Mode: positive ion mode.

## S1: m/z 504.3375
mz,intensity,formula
504.3375,15,C22H50NO11+ precursor
460.2833,9,
459.2796,30,C20H43O11+ (C2H7N lost)
415.2529,3,
371.2269,3,
221.1381,6,C10H21O5+
178.1155,4,
177.1120,31,
134.0893,8,
133.0860,89,
131.0705,4,C6H11O3+
90.0635,5,
89.0602,100,C4H9O2+
87.0446,8,C4H7O2+
Assignment: Tentatively CCOCCOCCOCCOCCOCCOCCOCCOCCOCCOCCO (C22H46O11, [M+NH4]+). (p = 0.64). It comes off at 2.2 min.
Possible structures for C22H46O11 [M+NH4]+ (probability): CCOCCOCCOCCOCCOCCOCCOCCOCCOCCOCCO 0.64 | OCCOCCOCCOCCOCCCCOCCOCCOCCOCCOCCO 0.03 | something else 0.33

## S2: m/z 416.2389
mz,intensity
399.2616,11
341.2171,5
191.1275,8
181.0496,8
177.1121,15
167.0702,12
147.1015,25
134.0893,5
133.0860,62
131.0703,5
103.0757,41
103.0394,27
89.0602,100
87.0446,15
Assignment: Low-mass fragments fit 147.1015 C7H15O3+, 103.0757 C5H11O2+, 103.0394 C4H7O3+, 89.0602 C4H9O2+, 87.0446 C4H7O2+. Possible markers: 89.0602 (polyethylene glycol unit). Ranked ion formulas (unconfirmed): C19H34N3O7+, score 0.44. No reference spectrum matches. It comes off at 2.4 min.

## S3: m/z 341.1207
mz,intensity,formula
341.1204,72,C14H22NaO8+ precursor
325.0914,8,
199.0601,4,C9H11O5+
195.0627,7,C8H12NaO4+
181.0495,100,C9H9O4+
173.0808,7,C8H13O4+
169.0471,15,C6H10NaO4+
155.0702,6,C8H11O3+
140.0467,6,
131.0703,6,C6H11O3+
109.0287,4,
97.0289,2,
85.0289,4,
81.0341,6,C5H5O+
Assignment: Best ion formula, uncertain: C14H22NaO8+. (p = 0.65). It comes off at 2.9 min.

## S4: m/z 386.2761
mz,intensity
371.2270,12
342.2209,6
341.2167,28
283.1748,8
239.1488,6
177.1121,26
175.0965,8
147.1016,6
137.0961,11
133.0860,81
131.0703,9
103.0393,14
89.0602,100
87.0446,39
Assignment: Low-mass fragments fit 147.1016 C7H15O3+, 137.0961 C9H13O+, 131.0703 C6H11O3+, 103.0393 C4H7O3+, 89.0602 C4H9O2+, 87.0446 C4H7O2+. Possible markers: 89.0602 (polyethylene glycol unit). No confident formula. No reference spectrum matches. It comes off at 2.1 min.

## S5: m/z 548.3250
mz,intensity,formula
548.3224,4,C23H50NO13+ precursor
191.1277,3,
177.1121,20,
147.1014,22,C7H15O3+
147.0651,5,C6H11O4+
134.0893,5,
133.0860,68,
131.0703,7,C6H11O3+
117.0549,7,C5H9O3+
103.0757,55,C5H11O2+
103.0393,58,C4H7O3+
90.0635,5,
89.0602,100,C4H9O2+
87.0446,20,C4H7O2+
Assignment: Likely formula C23H46O13 ([M+NH4]+, ion C23H50NO13+). This scan alone may not settle the call. (p = 0.76). It comes off at 2.6 min.
Possible structures for C23H46O13 [M+NH4]+ (probability): O=C(O)CCOCCOCCOCCOCCOCCOCCOCCOCCOCCOCCO 0.15 | COC(=O)COCCOCCOCCOCCOCCOCCOCCOCCOCCOCCO 0.08 | O=COCCOCCOCCOCCOCCOCCOCCOCCOCCOCCOCCO (in silico) 0.08 | something else 0.69

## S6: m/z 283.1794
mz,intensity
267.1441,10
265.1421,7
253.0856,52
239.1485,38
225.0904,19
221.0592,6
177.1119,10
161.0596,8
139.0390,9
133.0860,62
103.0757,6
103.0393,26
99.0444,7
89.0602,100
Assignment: Low-mass fragments fit 103.0757 C5H11O2+, 89.0602 C4H9O2+. Possible markers: 89.0602 (polyethylene glycol unit). No confident formula. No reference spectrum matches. It comes off at 1.8 min.

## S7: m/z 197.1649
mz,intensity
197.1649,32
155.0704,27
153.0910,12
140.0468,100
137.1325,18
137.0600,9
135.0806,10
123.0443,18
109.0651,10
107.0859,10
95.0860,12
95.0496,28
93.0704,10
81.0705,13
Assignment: Best ion formula, uncertain: C11H21N2O+. This spectrum alone may not be enough to confirm it. Much of the strong signal is not assigned to this ion. It comes off at 2.3 min.

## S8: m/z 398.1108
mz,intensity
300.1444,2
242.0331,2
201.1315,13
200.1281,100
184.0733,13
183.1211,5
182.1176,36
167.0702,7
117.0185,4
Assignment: Ranked ion formulas (unconfirmed): C14H24NO10S+, score 0.86. If C14H24NO10S+: fragments: 200.1281 C10H18NO3+, 182.1176 C10H16NO2+, 167.0702 C9H11O3+. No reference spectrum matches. It comes off at 1.8 min.

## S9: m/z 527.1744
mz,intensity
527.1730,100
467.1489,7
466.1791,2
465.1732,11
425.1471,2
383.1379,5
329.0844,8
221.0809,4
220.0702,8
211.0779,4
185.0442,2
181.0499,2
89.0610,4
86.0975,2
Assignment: No confident formula. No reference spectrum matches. It comes off at 2.0 min.

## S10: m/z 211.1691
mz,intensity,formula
193.1586,25,C13H21O+ (H2O lost)
175.1480,31,C13H19+ (2 H2O lost)
167.0701,33,
151.1480,16,C11H19+ (C2H4O2 lost)
137.0960,20,C9H13O+ (C4H10O lost)
135.1168,91,C10H15+ (C3H8O2 lost)
133.1012,23,
123.0805,15,C8H11O+ (C5H12O lost)
121.1013,13,C9H13+ (C4H10O2 lost)
119.0857,27,
109.1014,100,C8H13+
107.0858,23,C8H11+
95.0859,31,C7H11+
81.0704,15,C6H9+
Assignment: Likely formula C13H22O2 ([M+H]+, ion C13H23O2+). (p = 0.83). It comes off at 2.7 min.

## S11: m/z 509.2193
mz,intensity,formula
509.2211,15,C20H38NaO13+ precursor
466.2346,28,
465.2303,100,C19H38NaO11+ (CO2 lost)
438.2390,16,
437.2352,60,C18H38NaO10+ (C2O3 lost)
437.1781,4,
311.1300,4,
295.1378,12,
267.1403,3,
211.0754,18,C14H11O2+
181.0503,3,
151.0410,17,
103.0404,4,
89.0607,4,C4H9O2+
Assignment: Best ion formula, uncertain: C20H38NaO13+. (p = 0.61). It comes off at 2.1 min.
Possible structures for C20H38O13 [M+Na]+ (probability): O=C(O)C(=O)OCCOCCOCCOCCOCCOCCOCCOCCOCCO (in silico) 0.19 | something else 0.81

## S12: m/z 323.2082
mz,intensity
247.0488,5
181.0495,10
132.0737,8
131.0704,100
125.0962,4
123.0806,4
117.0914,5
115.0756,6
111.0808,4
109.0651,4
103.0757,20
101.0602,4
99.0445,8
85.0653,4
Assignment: Low-mass fragments fit 131.0704 C6H11O3+, 117.0914 C6H13O2+, 115.0756 C6H11O2+, 103.0757 C5H11O2+, 99.0445 C5H7O2+. No confident formula. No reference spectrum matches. It comes off at 3.0 min.

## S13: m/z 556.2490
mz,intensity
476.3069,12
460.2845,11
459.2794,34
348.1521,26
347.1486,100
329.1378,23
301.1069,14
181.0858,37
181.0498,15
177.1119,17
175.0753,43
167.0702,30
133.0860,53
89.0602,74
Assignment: Low-mass fragments fit 89.0602 C4H9O2+. Possible markers: 89.0602 (polyethylene glycol unit). Ranked ion formulas (unconfirmed): C27H43NO7PS+, score 0.13. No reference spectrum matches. It comes off at 2.1 min.

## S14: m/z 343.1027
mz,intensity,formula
339.9935,4,
325.0917,7,C15H17O8+ (H2O lost)
321.9828,27,
298.9670,5,
199.0599,4,
182.0529,12,
181.0495,100,C9H9O4+
155.0703,6,C8H11O3+
140.0467,5,
133.0860,5,
103.0393,4,C4H7O3+
89.0602,9,C4H9O2+
85.0290,4,C4H5O2+
81.0341,6,C5H5O+
Assignment: [M+H-H2O]+ of C15H20O10; a weak lead is COc1cc(C(=O)OCC2OC(O)C(O)C(O)C2O)cc(OC)c1O or something close to it. (p = 0.51). It comes off at 2.3 min.
Possible structures for C15H20O10 [M+H-H2O]+ (probability): COc1cc(C(=O)OCC2OC(O)C(O)C(O)C2O)cc(OC)c1O 0.38 | Benzoic acid + 1O, 2MeO, O-Hex, COc1cc(C(=O)OC2OC(CO)C(O)C(O)C2O)cc(OC)c1O 0.09 | something else 0.53

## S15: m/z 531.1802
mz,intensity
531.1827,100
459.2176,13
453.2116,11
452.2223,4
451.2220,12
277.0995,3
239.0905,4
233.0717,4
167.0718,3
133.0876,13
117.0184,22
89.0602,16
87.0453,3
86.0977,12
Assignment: Low-mass fragments fit 117.0184 C4H5O4+, 89.0602 C4H9O2+. Possible markers: 89.0602 (polyethylene glycol unit). No confident formula. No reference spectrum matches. It comes off at 2.0 min.

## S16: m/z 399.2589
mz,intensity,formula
266.1494,5,
177.1120,13,
175.0987,13,
147.1015,9,C7H15O3+
145.1337,7,
133.0860,56,
131.0704,17,C6H11O3+
117.0548,5,C5H9O3+
109.0652,5,C7H9O+
103.0757,11,C5H11O2+
103.0394,13,C4H7O3+
101.0602,6,C5H9O2+
89.0602,100,C4H9O2+
87.0446,60,C4H7O2+
Assignment: Likely formula C18H38O9 ([M+H]+, ion C18H39O9+). (p = 0.87). It comes off at 2.5 min.

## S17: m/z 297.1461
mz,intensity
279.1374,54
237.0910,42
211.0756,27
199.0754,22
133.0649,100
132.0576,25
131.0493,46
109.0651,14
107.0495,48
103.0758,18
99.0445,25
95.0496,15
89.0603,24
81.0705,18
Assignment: Low-mass fragments fit 109.0651 C7H9O+, 107.0495 C7H7O+, 103.0758 C5H11O2+, 99.0445 C5H7O2+, 95.0496 C6H7O+, 89.0603 C4H9O2+, 81.0705 C6H9+. Possible markers: 89.0603 (polyethylene glycol unit). No confident formula. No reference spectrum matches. It comes off at 2.3 min.

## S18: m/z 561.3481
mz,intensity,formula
319.1059,4,
301.0952,7,
177.1120,13,
147.1015,28,C7H15O3+
134.0892,4,
133.0859,58,
131.0703,4,
117.0912,5,C6H13O2+
104.0790,6,
103.0757,96,C5H11O2+
103.0394,6,C4H7O3+
90.0635,5,
89.0602,100,C4H9O2+
87.0446,16,C4H7O2+
Assignment: Tentatively COCCOCCOCCOCCOCCOCCOCCOCCOCCOCCOCCOCCO (C25H52O13, [M+H]+). Class: Organooxygen compounds. (p = 0.64). It comes off at 2.7 min.
Possible structures for C25H52O13 [M+H]+ (probability): COCCOCCOCCOCCOCCOCCOCCOCCOCCOCCOCCOCCO 0.64 | something else 0.36

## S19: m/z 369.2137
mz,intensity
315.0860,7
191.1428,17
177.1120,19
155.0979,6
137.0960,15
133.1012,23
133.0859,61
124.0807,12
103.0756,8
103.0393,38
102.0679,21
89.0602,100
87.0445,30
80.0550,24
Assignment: Low-mass fragments fit 137.0960 C9H13O+, 103.0756 C5H11O2+, 103.0393 C4H7O3+, 89.0602 C4H9O2+, 87.0445 C4H7O2+. Possible markers: 89.0602 (polyethylene glycol unit). No confident formula. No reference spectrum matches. It comes off at 2.7 min.

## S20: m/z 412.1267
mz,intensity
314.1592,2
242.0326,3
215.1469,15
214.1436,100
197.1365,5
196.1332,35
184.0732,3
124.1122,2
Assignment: Ranked ion formulas (unconfirmed): C15H26NO10S+, score 0.50. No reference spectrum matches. It comes off at 2.1 min.

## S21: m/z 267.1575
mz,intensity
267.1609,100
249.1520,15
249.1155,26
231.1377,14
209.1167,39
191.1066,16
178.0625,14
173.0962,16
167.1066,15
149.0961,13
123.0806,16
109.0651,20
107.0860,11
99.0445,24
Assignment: Neutral losses: 2 H2O to 231.1377. Low-mass fragments fit 149.0961 C10H13O+, 123.0806 C8H11O+, 109.0651 C7H9O+, 99.0445 C5H7O2+. No confident formula. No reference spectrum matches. It comes off at 2.1 min.

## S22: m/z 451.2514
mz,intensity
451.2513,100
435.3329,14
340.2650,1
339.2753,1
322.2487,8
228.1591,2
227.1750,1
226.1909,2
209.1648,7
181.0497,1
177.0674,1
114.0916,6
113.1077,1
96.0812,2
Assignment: Composition C19H40NaO10+; not identified further. This ion alone may not settle the call. It comes off at 2.4 min.

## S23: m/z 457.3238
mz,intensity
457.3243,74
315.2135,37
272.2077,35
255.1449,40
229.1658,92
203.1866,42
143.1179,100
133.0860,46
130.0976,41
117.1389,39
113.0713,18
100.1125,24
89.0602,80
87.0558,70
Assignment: The ion at 229.1658 would be the monomer if this is a proton-bound dimer. Low-mass fragments fit 143.1179 C7H15N2O+, 130.0976 C5H12N3O+, 117.1389 C6H17N2+, 113.0713 C5H9N2O+, 100.1125 C6H14N+, 89.0602 C4H9O2+, 87.0558 C3H7N2O+. Possible markers: 89.0602 (polyethylene glycol unit). No confident formula. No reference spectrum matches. It comes off at 2.3 min.

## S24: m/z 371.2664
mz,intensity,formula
355.2420,10,
354.2384,37,C18H32N3O4+ (NH3 lost)
240.1704,18,C12H22N3O2+
198.1682,5,
197.1648,32,C11H21N2O+
180.1383,5,C11H18NO+
137.1325,12,C10H17+
133.1057,7,
133.0861,5,
132.1020,100,C6H14NO2+
115.0949,6,
115.0756,5,C6H11O2+
114.0916,76,C6H12NO+
89.0602,10,
Assignment: Likely formula C18H34N4O4 ([M+H]+, ion C18H35N4O4+). (p = 0.73). It comes off at 3.0 min.

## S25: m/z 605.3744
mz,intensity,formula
181.0495,12,C9H9O4+
177.1121,13,
147.1016,24,C7H15O3+
134.0893,3,
133.0860,58,
131.0705,5,C6H11O3+
117.0912,5,C6H13O2+
117.0549,7,C5H9O3+
104.0791,5,
103.0758,83,C5H11O2+
103.0394,15,C4H7O3+
90.0634,4,
89.0602,100,C4H9O2+
87.0446,25,C4H7O2+
Assignment: Tentatively COCCOCCOCCOCCOCCOCCOCCOCCOCCOCCOCCOCCOCCO (C27H56O14, [M+H]+). Class: Organooxygen compounds. (p = 0.60). It comes off at 2.8 min.
Possible structures for C27H56O14 [M+H]+ (probability): COCCOCCOCCOCCOCCOCCOCCOCCOCCOCCOCCOCCOCCO 0.60 | something else 0.40

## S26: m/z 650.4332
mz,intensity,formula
650.4319,31,C29H64NO14+ precursor
605.3713,5,
177.1121,23,
147.1015,36,C7H15O3+
134.0894,6,
133.0860,73,
131.0702,8,C6H11O3+
117.0912,5,C6H13O2+
104.0790,5,
103.0757,78,C5H11O2+
103.0394,26,C4H7O3+
90.0634,6,
89.0602,100,C4H9O2+
87.0446,24,C4H7O2+
Assignment: Likely formula C29H60O14 ([M+NH4]+, ion C29H64NO14+). Class: Organooxygen compounds. (p = 0.85). It comes off at 2.7 min.
Possible structures for C29H60O14 [M+NH4]+ (probability): CCOCCOCCOCCOCCOCCOCCOCCOCCOCCOCCOCCOCCOCCOC 0.30 | something else 0.70

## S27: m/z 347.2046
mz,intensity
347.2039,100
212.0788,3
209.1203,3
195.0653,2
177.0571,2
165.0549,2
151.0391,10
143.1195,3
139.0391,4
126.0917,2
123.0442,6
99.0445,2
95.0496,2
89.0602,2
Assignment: Low-mass fragments fit 139.0391 C7H7O3+, 126.0917 C7H12NO+, 123.0442 C7H7O2+, 99.0445 C5H7O2+, 95.0496 C6H7O+, 89.0602 C4H9O2+. Possible markers: 89.0602 (polyethylene glycol unit). No confident formula. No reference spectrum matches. It comes off at 2.4 min.

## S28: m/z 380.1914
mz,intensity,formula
346.1573,5,
345.1540,22,C16H25O8+ (H2O + NH3 lost)
218.1101,4,
217.1069,33,C10H17O5+ (piece *CCOCCOC(=O)CCCCC(=O)O)
174.0840,10,
173.0807,100,C8H13O4+ (piece *CCOC(=O)CCCCC(=O)O)
156.0736,2,
155.0701,23,C8H11O3+
111.0443,8,C6H7O2+
101.0600,3,
83.0496,2,
Assignment: [M+NH4]+ of C16H26O9, probably O=C(O)CCCCC(=O)OCCOCCOC(=O)CCCCC(=O)O. Class: Carboxylic acids and derivatives. (p = 0.79). It comes off at 3.0 min.
Possible structures for C16H26O9 [M+NH4]+ (probability): O=C(O)CCCCC(=O)OCCOCCOC(=O)CCCCC(=O)O 0.79 | something else 0.21

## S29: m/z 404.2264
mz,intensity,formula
225.1484,14,C13H21O3+
208.1413,12,
207.1379,66,C13H19O2+
189.1273,22,C13H17O+
149.0961,9,C10H13O+
147.1168,13,C11H15+
125.0598,5,C7H9O2+
124.1204,10,
123.1170,100,C9H15+
121.1013,6,C9H13+
109.1015,11,C8H13+
87.0446,26,C4H7O2+
85.0290,52,C4H5O2+
81.0704,6,C6H9+
Assignment: [M+NH4]+ of C19H30O8; a weak lead is CC(=O)C=C(O)C1=C(C)CC(OC2OC(CO)C(O)C(O)C2O)CC1(C)C or something close to it. Class: Prenol lipids. (p = 0.51). It comes off at 1.9 min.
Possible structures for C19H30O8 [M+NH4]+ (probability): CC(=O)C=C(O)C1=C(C)CC(OC2OC(CO)C(O)C(O)C2O)CC1(C)C 0.30 | CC(=O)C=CC12OC1(C)CC(OC1OC(CO)C(O)C(O)C1O)CC2(C)C 0.05 | Citroside A, CC(=O)C=C=C1C(C)(C)CC(O)CC1(C)OC1OC(CO)C(O)C(O)C1O 0.04 | something else 0.61

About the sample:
Sample origin: Homo sapiens
Instrument: Q Exactive
Study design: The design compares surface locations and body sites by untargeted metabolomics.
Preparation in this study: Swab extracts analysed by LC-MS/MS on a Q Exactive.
Run details: area: left; material: skin swab
Study: MS Human habitat Group 3
